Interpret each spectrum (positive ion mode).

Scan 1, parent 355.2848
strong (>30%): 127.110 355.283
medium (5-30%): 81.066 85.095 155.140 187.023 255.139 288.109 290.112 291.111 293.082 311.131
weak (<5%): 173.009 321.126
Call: Ion formula probably C21H39O4+. Retention time: 7.1 min.

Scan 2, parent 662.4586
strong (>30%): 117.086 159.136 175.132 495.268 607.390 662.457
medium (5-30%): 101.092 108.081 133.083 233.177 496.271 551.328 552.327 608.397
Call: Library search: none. No formula scored well. Fragments with one fitting formula: 108.081 C7H10N+. Retention time: 6.3 min.

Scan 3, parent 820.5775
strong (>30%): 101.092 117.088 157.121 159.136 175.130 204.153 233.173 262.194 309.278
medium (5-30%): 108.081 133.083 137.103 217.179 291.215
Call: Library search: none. No formula scored well. Fragments with one fitting formula: 108.081 C7H10N+. Retention time: 6.6 min.

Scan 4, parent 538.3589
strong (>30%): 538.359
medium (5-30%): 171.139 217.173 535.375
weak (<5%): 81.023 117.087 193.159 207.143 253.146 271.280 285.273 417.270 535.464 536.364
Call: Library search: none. No formula scored well. Fragments with one fitting formula: 171.139 C10H19O2+. Retention time: 5.8 min.

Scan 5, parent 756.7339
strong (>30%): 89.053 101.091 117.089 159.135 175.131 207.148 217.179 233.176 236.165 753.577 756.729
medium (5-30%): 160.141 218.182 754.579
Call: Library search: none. Tentative formulas, best first: C49H94N3O2+ 0.35. Retention time: 6.4 min.

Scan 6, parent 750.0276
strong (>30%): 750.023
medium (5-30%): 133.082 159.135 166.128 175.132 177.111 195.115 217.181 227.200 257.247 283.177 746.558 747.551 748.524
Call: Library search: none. No formula scored well. Retention time: 6.8 min.

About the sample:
Sample origin: Homo sapiens
Acquired on: maXis
Material: skin
Clinical group: healthy
Study: DrugMetabolism
Accession: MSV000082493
